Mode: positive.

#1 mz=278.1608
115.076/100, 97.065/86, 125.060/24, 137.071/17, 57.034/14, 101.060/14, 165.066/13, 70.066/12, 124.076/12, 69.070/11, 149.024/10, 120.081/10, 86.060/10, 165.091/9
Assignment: Ion C12H24NO6+, likely [M+NH4]+ of C12H20O6; structure open. (p = 0.88). Retention 1.8 min.
Annotated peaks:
57.034 = C3H5O+
69.070 = C5H9+
97.065 = C6H9O+
101.060 = C5H9O2+
115.076 = C6H11O2+
125.060 = C7H9O2+
149.024 = C8H5O3+
165.091 = C10H13O2+

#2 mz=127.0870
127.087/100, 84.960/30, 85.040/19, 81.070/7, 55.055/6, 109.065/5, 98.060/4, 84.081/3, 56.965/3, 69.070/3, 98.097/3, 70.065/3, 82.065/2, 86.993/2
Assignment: Ion C6H11N2O+, likely [M+H]+ of C6H10N2O; structure open. Retention 1.8 min.

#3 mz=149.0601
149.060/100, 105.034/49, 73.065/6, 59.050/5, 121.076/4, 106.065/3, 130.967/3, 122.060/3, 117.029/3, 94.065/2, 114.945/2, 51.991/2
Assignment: Tentatively Cinnamic acid, O=C(O)C=Cc1ccccc1 or a related isomer (C9H8O2, [M+H]+). (p = 0.52). Retention 1.8 min.
Ranked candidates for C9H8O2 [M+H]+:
Cinnamic acid, O=C(O)C=Cc1ccccc1, p=28%
Vinyl benzoate, C=COC(=O)c1ccccc1, p=11%
none of these, p=61%
Annotated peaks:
105.034 = C7H5O+ (C2H4O lost)
149.060 = C9H9O2+ (precursor)

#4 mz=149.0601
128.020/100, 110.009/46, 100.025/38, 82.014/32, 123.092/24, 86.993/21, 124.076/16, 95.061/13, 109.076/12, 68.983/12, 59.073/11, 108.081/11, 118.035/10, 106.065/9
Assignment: The ion is C9H9O2+. A better scan would help confirm this. Some main peaks are unassigned, so the spectrum may be mixed. Retention 1.8 min.

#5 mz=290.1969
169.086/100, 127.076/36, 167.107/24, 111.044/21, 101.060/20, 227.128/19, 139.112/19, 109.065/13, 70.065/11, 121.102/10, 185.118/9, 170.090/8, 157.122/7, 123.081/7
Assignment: Ion formula probably C14H28NO5+. (p = 0.55). Retention 1.8 min.
Annotated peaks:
101.060 = C5H9O2+
109.065 = C7H9O+
111.044 = C6H7O2+
121.102 = C9H13+
127.076 = C7H11O2+
139.112 = C9H15O+
157.122 = C9H17O2+
185.118 = C10H17O3+
227.128 = C12H19O4+ (C2H9NO lost)

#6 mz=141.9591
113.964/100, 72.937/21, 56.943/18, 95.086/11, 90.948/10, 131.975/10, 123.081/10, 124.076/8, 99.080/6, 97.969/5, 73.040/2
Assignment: Likely iron adduct ion: FeC3H4NO2+. (p = 0.97). Retention 1.8 min.

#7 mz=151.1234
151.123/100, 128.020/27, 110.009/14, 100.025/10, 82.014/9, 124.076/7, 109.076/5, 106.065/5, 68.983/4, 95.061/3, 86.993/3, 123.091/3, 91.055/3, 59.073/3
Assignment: Ion formula probably C9H15N2+. A better scan would help confirm this. Retention 1.8 min.

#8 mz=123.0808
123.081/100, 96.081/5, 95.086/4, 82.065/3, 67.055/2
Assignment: The ion is C8H11O+. Retention 1.8 min.

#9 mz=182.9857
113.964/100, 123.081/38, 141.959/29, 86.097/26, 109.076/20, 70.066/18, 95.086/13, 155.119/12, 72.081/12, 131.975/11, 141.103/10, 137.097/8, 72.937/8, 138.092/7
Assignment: Likely iron adduct ion: FeC5H7N2O2+. (p = 0.70). Retention 1.9 min.

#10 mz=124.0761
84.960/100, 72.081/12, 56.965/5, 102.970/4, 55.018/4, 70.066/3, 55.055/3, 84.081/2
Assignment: Ion formula probably C7H10NO+. A better scan would help confirm this. Some main peaks are unassigned, so the spectrum may be mixed. Retention 1.9 min.

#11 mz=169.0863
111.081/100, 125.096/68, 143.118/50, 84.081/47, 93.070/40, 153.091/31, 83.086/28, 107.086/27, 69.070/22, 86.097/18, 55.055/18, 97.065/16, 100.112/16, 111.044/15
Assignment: Precursor loses CO2 to 125.096, C3H2O3 to 83.086. Low-mass fragments fit 125.096 C8H13O+, 111.081 C7H11O+, 111.044 C6H7O2+, 107.086 C8H11+, 97.065 C6H9O+, 93.070 C7H9+, 83.086 C6H11+, 69.070 C5H9+, 55.055 C4H7+. No confident formula. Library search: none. Retention 1.9 min.

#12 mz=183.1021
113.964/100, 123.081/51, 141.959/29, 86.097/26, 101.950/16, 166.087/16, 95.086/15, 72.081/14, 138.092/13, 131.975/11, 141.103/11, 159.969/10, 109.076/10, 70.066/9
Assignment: Low-mass fragments fit 141.103 C7H13N2O+, 138.092 C8H12NO+, 109.076 C6H9N2+, 95.086 C7H11+, 72.081 C4H10N+. No confident formula. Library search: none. Retention 1.9 min.

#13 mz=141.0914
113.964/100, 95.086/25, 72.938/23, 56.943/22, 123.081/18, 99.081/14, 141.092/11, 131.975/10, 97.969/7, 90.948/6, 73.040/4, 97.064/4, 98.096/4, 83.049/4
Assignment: Ion C8H13O2+, likely [M+H]+ of C8H12O2; structure open. Some main peaks are unassigned, so the spectrum may be mixed. Retention 1.9 min.

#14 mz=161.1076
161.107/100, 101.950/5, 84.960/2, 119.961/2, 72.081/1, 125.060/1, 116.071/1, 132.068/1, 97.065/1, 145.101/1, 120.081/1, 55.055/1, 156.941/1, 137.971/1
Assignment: The ion is C10H13N2+. A better scan would help confirm this. Retention 1.9 min.

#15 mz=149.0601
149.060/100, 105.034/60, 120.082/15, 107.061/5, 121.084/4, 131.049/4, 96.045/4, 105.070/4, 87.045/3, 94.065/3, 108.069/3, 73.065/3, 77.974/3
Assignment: Tentative formulas, best first: C9H9O2+ 0.91. If C9H9O2+: main product ions: 131.049 C9H7O+, 105.070 C8H9+, 105.034 C7H5O+. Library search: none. Retention 1.9 min.

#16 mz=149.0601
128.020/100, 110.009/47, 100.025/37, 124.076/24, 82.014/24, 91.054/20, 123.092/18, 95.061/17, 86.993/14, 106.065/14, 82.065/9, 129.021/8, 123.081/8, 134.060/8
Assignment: Ion formula probably C9H9O2+. A better scan would help confirm this. Some main peaks are unassigned, so the spectrum may be mixed. Retention 1.9 min.

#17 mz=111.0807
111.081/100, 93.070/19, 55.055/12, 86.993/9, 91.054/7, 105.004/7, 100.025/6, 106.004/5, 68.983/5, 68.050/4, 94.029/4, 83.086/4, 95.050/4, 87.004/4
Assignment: The ion is C7H11O+. Retention 1.9 min.

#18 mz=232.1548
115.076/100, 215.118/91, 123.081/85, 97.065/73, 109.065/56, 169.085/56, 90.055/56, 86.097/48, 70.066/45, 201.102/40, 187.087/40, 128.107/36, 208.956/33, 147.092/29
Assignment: Precursor loses C6H10O4 to 86.097. Low-mass fragments fit 147.092 C9H11N2+, 128.107 C7H14NO+, 115.076 C6H11O2+, 97.065 C6H9O+, 90.055 C3H8NO2+, 86.097 C5H12N+, 70.066 C4H8N+. Often a marker: 86.097 (leucine or isoleucine immonium), 70.066 (proline immonium); isomers are possible. No confident formula. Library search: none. Retention 1.9 min.

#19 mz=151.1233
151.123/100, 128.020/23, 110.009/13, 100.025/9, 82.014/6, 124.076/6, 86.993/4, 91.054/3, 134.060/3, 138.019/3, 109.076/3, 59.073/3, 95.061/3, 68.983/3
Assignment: Ion formula probably C9H15N2+. A better scan would help confirm this. Retention 1.9 min.

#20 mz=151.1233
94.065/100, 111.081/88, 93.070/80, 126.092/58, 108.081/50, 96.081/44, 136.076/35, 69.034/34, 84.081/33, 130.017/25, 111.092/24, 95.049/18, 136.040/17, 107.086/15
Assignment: Ion formula probably C9H15N2+. A better scan would help confirm this. (p = 0.86). Retention 1.9 min.
Annotated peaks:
84.081 = C5H10N+ (C4H5N lost)
93.070 = C7H9+ (C2H6N2 lost)
94.065 = C6H8N+ (C3H7N lost)
96.081 = C6H10N+ (C3H5N lost)
107.086 = C8H11+ (CH4N2 lost)
108.081 = C7H10N+ (C2H5N lost)
111.092 = C6H11N2+ (C3H4 lost)

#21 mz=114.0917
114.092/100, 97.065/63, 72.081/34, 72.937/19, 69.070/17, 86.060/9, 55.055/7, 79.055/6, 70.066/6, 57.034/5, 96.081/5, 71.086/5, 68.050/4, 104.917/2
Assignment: Ion C6H12NO+, likely [M+H]+ of C6H11NO; structure open. (p = 0.88). Retention 2.0 min.
Annotated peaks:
55.055 = C4H7+ (C2H5NO lost)
57.034 = C3H5O+ (C3H7N lost)
68.050 = C4H6N+ (C2H6O lost)
69.070 = C5H9+ (CH3NO lost)
70.066 = C4H8N+ (C2H4O lost)
71.086 = C5H11+ (HNCO lost)
72.081 = C4H10N+ (C2H2O lost)
79.055 = C6H7+ (H2O + NH3 lost)
86.060 = C4H8NO+ (C2H4 lost)
96.081 = C6H10N+ (H2O lost)
97.065 = C6H9O+ (NH3 lost)
114.092 = C6H12NO+ (precursor)

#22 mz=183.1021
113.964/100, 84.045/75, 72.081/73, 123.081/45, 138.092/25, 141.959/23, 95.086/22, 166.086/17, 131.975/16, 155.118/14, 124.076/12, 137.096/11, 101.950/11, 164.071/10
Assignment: Ion C10H15O3+, likely [M+H]+ of C10H14O3; structure open. Some main peaks are unassigned, so the spectrum may be mixed. Retention 2.0 min.

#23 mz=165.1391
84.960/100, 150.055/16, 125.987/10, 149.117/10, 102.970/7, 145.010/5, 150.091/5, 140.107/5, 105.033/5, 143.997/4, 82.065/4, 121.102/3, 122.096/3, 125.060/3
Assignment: The ion is C10H17N2+. A better scan would help confirm this. Some main peaks are unassigned, so the spectrum may be mixed. Retention 2.0 min.

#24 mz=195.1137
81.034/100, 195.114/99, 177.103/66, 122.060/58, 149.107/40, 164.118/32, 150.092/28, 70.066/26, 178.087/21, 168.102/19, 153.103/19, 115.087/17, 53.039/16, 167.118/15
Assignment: Ion C10H15N2O2+, likely [M+H]+ of C10H14N2O2; structure open. (p = 0.85). Retention 2.0 min.
Annotated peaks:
53.039 = C4H5+
70.066 = C4H8N+
81.034 = C5H5O+
115.087 = C5H11N2O+ (C5H4O lost)
122.060 = C7H8NO+ (C3H7NO lost)
149.107 = C9H13N2+ (CH2O2 lost)
150.092 = C9H12NO+ (CH3NO lost)
153.103 = C8H13N2O+ (C2H2O lost)
167.118 = C9H15N2O+ (CO lost)
168.102 = C9H14NO2+ (HCN lost)
177.103 = C10H13N2O+ (H2O lost)
178.087 = C10H12NO2+ (NH3 lost)
195.114 = C10H15N2O2+ (precursor)

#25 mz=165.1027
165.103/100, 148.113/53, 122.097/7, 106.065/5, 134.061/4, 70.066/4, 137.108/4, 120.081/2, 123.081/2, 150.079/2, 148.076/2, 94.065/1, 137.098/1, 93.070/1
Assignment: Ion formula probably C9H13N2O+. Retention 2.0 min.

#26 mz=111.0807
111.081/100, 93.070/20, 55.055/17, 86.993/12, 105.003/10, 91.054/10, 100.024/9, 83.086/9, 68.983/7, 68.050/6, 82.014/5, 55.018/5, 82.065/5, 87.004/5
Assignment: The ion is C7H11O+. Retention 2.0 min.

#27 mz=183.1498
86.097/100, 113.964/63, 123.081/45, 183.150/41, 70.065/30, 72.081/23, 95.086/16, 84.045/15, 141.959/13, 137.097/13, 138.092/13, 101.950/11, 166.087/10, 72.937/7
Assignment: Ion formula probably C10H19N2O+. (p = 0.87). Retention 2.0 min.
Annotated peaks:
70.065 = C4H8N+
72.081 = C4H10N+
84.045 = C4H6NO+ (C6H13N lost)
86.097 = C5H12N+ (C5H7NO lost)
95.086 = C7H11+ (C3H8N2O lost)
137.097 = C9H13O+ (CH6N2 lost)
138.092 = C8H12NO+ (C2H7N lost)
183.150 = C10H19N2O+ (precursor)

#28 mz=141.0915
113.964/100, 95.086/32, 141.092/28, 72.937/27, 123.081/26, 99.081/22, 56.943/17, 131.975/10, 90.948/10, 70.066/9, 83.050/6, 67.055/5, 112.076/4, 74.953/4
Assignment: Ion C8H13O2+, likely [M+H]+ of C8H12O2; structure open. Some main peaks are unassigned, so the spectrum may be mixed. Retention 2.0 min.

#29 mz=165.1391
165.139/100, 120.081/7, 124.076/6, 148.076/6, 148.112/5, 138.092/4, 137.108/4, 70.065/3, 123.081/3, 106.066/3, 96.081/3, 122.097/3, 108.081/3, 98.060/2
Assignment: Ion formula probably C10H17N2+. A better scan would help confirm this. (p = 0.86). Retention 2.1 min.
Annotated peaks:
70.065 = C4H8N+ (C6H9N lost)
96.081 = C6H10N+ (C4H7N lost)
106.066 = C7H8N+ (C3H9N lost)
108.081 = C7H10N+ (C3H7N lost)
120.081 = C8H10N+ (C2H7N lost)
122.097 = C8H12N+ (C2H5N lost)
137.108 = C8H13N2+ (C2H4 lost)
148.112 = C10H14N+ (NH3 lost)
165.139 = C10H17N2+ (precursor)

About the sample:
Source: Homo sapiens
MS platform: Q Exactive
Preparation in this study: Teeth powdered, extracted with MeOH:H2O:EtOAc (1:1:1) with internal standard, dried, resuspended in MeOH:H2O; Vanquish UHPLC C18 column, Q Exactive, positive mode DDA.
Treatment: peroxymonosulfate bleaching
Material: tooth crown (enamel and dentin)
Method: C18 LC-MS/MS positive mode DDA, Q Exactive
Title: phase 3 300 human teeth samples
